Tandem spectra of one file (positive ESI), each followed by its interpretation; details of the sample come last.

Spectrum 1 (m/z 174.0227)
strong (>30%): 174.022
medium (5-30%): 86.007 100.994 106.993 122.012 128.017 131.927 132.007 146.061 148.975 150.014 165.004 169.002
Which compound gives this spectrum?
Composition C6H8NO3S+; not identified further. This scan alone may not settle the call. Observed at 1.6 min.

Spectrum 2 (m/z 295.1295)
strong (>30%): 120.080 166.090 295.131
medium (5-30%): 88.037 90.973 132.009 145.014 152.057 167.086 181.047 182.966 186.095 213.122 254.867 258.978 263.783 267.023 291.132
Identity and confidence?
C14H19N2O5+; most likely C14H18N2O5 as [M+H]+. No structure assigned. Observed at 1.7 min.

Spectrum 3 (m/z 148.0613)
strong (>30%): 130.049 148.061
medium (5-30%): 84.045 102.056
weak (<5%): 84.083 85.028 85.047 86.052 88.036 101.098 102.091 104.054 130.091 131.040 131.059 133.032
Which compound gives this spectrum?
Tentatively glutamic acid, NC(CCC(=O)O)C(=O)O (C5H9NO4, [M+H]+). This scan alone may not settle the call. Observed at 0.3 min.
Peaks:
- 84.045 = C4H6NO+ loss of CH2O2 + H2O
- 85.028 = C4H5O2+ loss of CH5NO2
- 102.056 = C4H8NO2+ loss of CH2O2
- 130.049 = C5H8NO3+ loss of H2O
- 148.061 = C5H10NO4+ (precursor)
Possible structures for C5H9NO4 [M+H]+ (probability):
- 0.61 glutamic acid, NC(CCC(=O)O)C(=O)O
- 0.39 other

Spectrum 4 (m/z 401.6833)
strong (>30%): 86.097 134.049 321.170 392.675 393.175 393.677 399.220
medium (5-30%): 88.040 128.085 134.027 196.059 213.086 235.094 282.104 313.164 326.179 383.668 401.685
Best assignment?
By mass alone: 88.040 C3H6NO2+, 86.097 C5H12N+. Possible markers: 86.097 (leucine or isoleucine immonium). Observed at 1.7 min.

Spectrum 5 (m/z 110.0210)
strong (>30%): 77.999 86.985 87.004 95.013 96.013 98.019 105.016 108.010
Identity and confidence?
Probably not a sample metabolite as such: magnesium adduct ion, MgC2H4N3O+. This scan alone may not settle the call. Observed at 1.7 min.

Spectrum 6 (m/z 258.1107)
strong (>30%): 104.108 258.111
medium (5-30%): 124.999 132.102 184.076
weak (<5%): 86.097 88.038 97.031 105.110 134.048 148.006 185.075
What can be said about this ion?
Best ion formula, uncertain: C8H21NO6P+. This scan alone may not settle the call. Observed at 0.3 min.
Peaks:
- 86.097 = C5H12N+
- 104.108 = C5H14NO+
- 124.999 = C2H6O4P+
- 132.102 = C6H14NO2+
- 258.111 = C8H21NO6P+ (precursor)

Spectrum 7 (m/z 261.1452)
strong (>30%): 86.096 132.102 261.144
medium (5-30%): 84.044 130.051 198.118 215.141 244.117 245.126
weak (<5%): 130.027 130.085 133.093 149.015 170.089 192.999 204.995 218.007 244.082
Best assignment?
[M+H]+ of C11H20N2O5; probably gamma-Glutamylleucine, CC(C)CC(NC(=O)CCC(N)C(=O)O)C(=O)O or a near isomer. This scan alone may not settle the call. Observed at 1.6 min.
Peaks:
- 84.044 = C4H6NO+
- 86.096 = C5H12N+
- 130.051 = C5H8NO3+
- 132.102 = C6H14NO2+
- 261.144 = C11H21N2O5+ (precursor)
Possible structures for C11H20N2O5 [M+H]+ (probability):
- 0.40 gamma-Glutamylleucine, CC(C)CC(NC(=O)CCC(N)C(=O)O)C(=O)O
- 0.17 gamma-Glu-Ile, CCC(C)C(NC(=O)CCC(N)C(=O)O)C(=O)O
- 0.04 2-[[(4S)-4-amino-4-carboxybutanoyl]amino]hexanoic acid, CCCCC(NC(=O)CCC(N)C(=O)O)C(=O)O
- 0.39 other

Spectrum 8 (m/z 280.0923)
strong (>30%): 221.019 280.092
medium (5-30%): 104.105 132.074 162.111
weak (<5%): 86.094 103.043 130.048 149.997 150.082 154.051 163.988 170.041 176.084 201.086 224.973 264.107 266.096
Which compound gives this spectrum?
Tentatively Glycero-3-phosphocholine, C[N+](C)(C)CCOP(=O)([O-])OCC(O)CO (C8H20NO6P, [M+Na]+). Observed at 0.3 min.
Peaks:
- 154.051 = C7H8NO3+
- 221.019 = C5H11NaO6P+ loss of C3H9N
- 280.092 = C8H20NNaO6P+ (precursor)
Possible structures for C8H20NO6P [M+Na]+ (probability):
- 0.58 Glycero-3-phosphocholine, C[N+](C)(C)CCOP(=O)([O-])OCC(O)CO
- 0.08 beta-glycerylphosphocholine, C[N+](C)(C)CCOP(=O)([O-])OC(CO)CO
- 0.34 other

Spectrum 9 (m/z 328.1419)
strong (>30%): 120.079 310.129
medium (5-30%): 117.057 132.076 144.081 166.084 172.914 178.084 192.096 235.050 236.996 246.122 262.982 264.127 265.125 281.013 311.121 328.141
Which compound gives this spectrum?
By mass alone: 144.081 C10H10N+. Observed at 0.9 min.

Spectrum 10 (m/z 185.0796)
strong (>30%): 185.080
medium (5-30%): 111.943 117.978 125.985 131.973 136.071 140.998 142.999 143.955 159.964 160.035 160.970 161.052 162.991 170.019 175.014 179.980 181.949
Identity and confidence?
Best ion formula, uncertain: C7H14NaO4+. Another ion of the same compound would help confirm this. Observed at 1.7 min.

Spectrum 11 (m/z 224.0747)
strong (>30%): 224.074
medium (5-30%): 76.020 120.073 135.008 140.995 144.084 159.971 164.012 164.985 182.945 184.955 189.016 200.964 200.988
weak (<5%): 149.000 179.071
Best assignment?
Best ion formula, uncertain: C11H14NO2S+. This scan alone may not settle the call. Observed at 2.1 min.

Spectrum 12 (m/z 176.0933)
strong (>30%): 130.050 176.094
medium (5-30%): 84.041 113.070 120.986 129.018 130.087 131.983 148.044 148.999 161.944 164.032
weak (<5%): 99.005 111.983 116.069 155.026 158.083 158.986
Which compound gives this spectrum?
Losses from the precursor: H2O to 158.083, CH2O2 to 130.087, C2H6O to 130.050. By mass alone: 130.050 C5H8NO3+. Observed at 0.4 min.

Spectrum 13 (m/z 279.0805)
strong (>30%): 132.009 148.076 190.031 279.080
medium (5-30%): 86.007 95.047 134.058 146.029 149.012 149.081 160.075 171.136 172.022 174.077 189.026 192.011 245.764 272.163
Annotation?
Best ion formula, uncertain: C13H15N2O3S+. This scan alone may not settle the call. Observed at 1.6 min.

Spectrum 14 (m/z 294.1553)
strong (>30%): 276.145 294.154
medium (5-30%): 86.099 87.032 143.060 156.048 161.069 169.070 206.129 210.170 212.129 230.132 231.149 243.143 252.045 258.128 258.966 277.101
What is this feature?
Best ion formula, uncertain: C12H24NO7+. Observed at 0.6 min.
Peaks:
- 212.129 = C11H18NO3+ loss of CH6O4
- 276.145 = C12H22NO6+ loss of H2O
- 294.154 = C12H24NO7+ (precursor)

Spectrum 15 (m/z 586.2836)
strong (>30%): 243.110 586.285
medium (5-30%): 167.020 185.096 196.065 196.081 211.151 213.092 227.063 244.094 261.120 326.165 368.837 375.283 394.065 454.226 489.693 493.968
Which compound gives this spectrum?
C24H40N7O10+; most likely C24H39N7O10 as [M+H]+. No structure assigned. This scan alone may not settle the call. Observed at 1.4 min.
Peaks:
- 185.096 = C13H13O+
- 213.092 = C14H13O2+
- 227.063 = C4H11N4O7+
- 261.120 = C9H17N4O5+
- 454.226 = C15H32N7O9+
- 586.285 = C24H40N7O10+ (precursor)

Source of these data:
Organism or sample type: Mus musculus
Instrument: maXis
Run details: material: small intestine
Title: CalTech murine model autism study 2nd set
